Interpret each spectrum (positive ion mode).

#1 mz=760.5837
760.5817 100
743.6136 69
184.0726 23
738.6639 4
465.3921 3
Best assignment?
Ion formula probably C42H83NO8P+. Observed at 9.6 min.

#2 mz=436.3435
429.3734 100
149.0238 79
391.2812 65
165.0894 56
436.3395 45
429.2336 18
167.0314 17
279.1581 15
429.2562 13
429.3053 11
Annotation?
Ion formula C26H46NO4+; adduct and structure open. A better scan would help confirm this. Observed at 9.6 min.

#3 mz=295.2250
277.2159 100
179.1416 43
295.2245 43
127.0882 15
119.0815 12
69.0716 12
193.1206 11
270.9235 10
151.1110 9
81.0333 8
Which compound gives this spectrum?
Ion formula probably C18H31O3+. Observed at 9.6 min.

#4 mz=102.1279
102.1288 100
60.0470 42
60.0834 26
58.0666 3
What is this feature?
Ion formula probably C6H16N+. Observed at 9.6 min.

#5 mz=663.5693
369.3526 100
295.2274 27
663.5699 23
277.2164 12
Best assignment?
Likely formula C45H74O3 ([M+H]+, ion C45H75O3+). Class: Steroids and steroid derivatives. Observed at 9.5 min.
Assigned peaks: m/z 277.2164 C18H29O2+; m/z 295.2274 C18H31O3+; m/z 369.3526 C27H45+; m/z 663.5699 C45H75O3+ (precursor)
Structure candidates for C45H74O3 [M+H]+, most likely first: CCCCCc1oc(CCCCCCC(=O)OC2CCC3(C)C(=CCC4C3CCC3(C)C(C(C)CCCC(C)C)CCC43)C2)c(C)c1C (0.14); something else (0.86)

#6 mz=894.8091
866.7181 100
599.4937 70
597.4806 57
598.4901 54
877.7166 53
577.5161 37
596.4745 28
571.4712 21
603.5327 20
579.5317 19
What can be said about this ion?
Ion formula C55H108NO7+; adduct and structure open. A better scan would help confirm this. Observed at 9.7 min.

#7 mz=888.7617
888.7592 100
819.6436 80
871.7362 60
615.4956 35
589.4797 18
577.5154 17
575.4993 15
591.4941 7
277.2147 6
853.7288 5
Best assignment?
Ion formula C55H102NO7+; adduct and structure open. Observed at 9.5 min.
Assigned peaks: m/z 277.2147 C18H29O2+; m/z 589.4797 C37H65O5+; m/z 615.4956 C39H67O5+; m/z 853.7288 C55H97O6+; m/z 871.7362 C55H99O7+; m/z 888.7592 C55H102NO7+ (precursor)

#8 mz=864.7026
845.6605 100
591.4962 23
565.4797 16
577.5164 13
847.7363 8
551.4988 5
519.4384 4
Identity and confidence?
Ion formula probably C55H94NO6+. Observed at 9.6 min.

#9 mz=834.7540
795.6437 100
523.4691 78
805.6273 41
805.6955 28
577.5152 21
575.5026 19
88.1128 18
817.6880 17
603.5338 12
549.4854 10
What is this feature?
Ion formula probably C52H100NO6+. Observed at 9.7 min.

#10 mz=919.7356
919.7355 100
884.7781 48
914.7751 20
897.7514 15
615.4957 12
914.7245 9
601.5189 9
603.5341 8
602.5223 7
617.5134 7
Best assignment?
Ion formula probably C57H100NaO7+. Another ion of the same compound would help confirm this. Observed at 9.6 min.

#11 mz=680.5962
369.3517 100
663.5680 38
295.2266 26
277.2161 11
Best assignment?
[M+NH4]+ of C45H74O3; a weak lead is CCCc1oc(CCCCCCCCC(=O)OC2CCC3(C)C(=CCC4C3CCC3(C)C(C(C)CCCC(C)C)CCC43)C2)c(C)c1C or something close to it. Observed at 9.5 min.
Assigned peaks: m/z 277.2161 C18H29O2+; m/z 295.2266 C18H31O3+; m/z 369.3517 C27H45+; m/z 663.5680 C45H75O3+
Structure candidates for C45H74O3 [M+NH4]+, most likely first: CCCCCc1oc(CCCCCCC(=O)OC2CCC3(C)C(=CCC4C3CCC3(C)C(C(C)CCCC(C)C)CCC43)C2)c(C)c1C (0.14); CCCc1oc(CCCCCCCCC(=O)OC2CCC3(C)C(=CCC4C3CCC3(C)C(C(C)CCCC(C)C)CCC43)C2)c(C)c1C (0.10); something else (0.76)

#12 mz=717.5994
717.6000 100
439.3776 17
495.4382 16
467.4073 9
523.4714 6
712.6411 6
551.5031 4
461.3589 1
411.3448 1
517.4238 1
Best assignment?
Ion formula probably C43H82NaO6+. Observed at 9.5 min.
Assigned peaks: m/z 461.3589 C27H50NaO4+; m/z 517.4238 C31H58NaO4+; m/z 717.6000 C43H82NaO6+ (precursor)

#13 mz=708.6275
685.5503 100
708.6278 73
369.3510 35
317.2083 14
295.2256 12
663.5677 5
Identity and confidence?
Likely formula C47H78O3 ([M+NH4]+, ion C47H82NO3+). Observed at 9.5 min.

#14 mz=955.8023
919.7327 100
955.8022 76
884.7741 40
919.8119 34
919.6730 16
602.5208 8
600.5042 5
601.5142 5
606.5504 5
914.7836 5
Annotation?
Ion formula probably C59H107N2O7+. Another ion of the same compound would help confirm this. Observed at 9.6 min.

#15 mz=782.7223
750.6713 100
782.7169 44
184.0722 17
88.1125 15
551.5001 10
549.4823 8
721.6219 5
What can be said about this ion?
Ion formula probably C48H96NO6+. Observed at 9.5 min.
Assigned peaks: m/z 184.0722 C9H12O4+•; m/z 782.7169 C48H96NO6+ (precursor)

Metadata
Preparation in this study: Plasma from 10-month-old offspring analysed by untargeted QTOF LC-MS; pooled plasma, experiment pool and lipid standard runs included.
This injection: run type: pooled QC
Study: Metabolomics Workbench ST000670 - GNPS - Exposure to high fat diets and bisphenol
